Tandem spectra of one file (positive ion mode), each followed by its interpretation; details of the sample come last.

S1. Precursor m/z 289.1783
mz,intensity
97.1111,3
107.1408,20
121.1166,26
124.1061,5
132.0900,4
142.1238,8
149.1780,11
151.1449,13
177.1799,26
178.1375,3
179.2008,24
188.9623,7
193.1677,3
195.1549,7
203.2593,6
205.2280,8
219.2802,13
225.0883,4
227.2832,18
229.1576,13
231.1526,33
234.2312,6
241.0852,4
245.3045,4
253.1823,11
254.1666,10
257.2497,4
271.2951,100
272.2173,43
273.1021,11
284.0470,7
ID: Best ion formula, uncertain: C18H25O3+. A better scan would help confirm this. Some main peaks are unassigned, so the spectrum may be mixed. RT = 45.6 min

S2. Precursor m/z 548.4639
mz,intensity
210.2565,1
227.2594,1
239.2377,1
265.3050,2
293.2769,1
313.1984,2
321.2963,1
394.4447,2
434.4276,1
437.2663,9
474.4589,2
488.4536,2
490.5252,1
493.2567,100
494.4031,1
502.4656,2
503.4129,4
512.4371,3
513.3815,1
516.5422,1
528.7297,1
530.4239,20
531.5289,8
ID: Best ion formula, uncertain: C34H62NO4+. A better scan would help confirm this. Some main peaks are unassigned, so the spectrum may be mixed. RT = 45.7 min

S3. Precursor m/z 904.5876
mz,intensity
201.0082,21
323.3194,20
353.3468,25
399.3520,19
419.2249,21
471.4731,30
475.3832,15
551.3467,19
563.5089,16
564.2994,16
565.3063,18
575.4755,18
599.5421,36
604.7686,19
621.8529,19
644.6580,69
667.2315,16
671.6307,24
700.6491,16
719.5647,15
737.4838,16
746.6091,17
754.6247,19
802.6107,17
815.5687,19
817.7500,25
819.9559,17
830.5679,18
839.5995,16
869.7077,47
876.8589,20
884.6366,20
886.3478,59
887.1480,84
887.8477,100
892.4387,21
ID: Best ion formula, uncertain: C47H87NO13P+. RT = 46.0 min

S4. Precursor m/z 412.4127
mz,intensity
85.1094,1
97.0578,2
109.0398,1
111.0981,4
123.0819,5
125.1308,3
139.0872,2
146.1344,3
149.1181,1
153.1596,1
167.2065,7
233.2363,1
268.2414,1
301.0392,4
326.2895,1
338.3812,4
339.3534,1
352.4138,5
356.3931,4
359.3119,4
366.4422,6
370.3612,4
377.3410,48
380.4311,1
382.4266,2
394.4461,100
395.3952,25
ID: Best ion formula, uncertain: C26H54NO2+. A better scan would help confirm this. Some main peaks are unassigned, so the spectrum may be mixed. RT = 46.1 min

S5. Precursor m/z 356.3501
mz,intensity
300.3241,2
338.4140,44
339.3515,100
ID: Best ion formula, uncertain: C22H46NO2+. RT = 46.2 min

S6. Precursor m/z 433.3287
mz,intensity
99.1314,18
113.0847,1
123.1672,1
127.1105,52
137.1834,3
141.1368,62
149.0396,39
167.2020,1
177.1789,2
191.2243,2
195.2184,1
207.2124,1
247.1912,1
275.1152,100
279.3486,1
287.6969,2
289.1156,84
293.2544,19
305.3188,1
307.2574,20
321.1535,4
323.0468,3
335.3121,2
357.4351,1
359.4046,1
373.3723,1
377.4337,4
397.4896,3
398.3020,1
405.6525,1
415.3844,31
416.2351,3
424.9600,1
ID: Best ion formula, uncertain: C27H45O4+. A better scan would help confirm this. Some main peaks are unassigned, so the spectrum may be mixed. RT = 46.5 min

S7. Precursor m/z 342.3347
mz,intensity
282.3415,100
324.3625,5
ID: Ion formula C21H44NO2+; adduct and structure open. A better scan would help confirm this. Some main peaks are unassigned, so the spectrum may be mixed. RT = 46.6 min

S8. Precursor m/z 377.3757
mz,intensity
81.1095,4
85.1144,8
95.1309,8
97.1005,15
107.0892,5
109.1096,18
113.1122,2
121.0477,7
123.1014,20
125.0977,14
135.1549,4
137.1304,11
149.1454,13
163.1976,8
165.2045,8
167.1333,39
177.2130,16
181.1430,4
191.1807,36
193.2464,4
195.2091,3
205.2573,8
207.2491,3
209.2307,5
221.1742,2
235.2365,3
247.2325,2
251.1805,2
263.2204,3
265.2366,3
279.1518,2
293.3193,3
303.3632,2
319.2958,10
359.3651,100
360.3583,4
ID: Best ion formula, uncertain: C26H49O+. RT = 46.8 min

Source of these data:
Sample origin: Homo sapiens
Instrument: LTQ Orbitrap Velos
Material: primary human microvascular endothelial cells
Treatment: icMERS-CoV infection
Method: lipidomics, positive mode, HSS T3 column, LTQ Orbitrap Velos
Extract: MPLEx chloroform phase (lipids)
Time: 0 h
Project: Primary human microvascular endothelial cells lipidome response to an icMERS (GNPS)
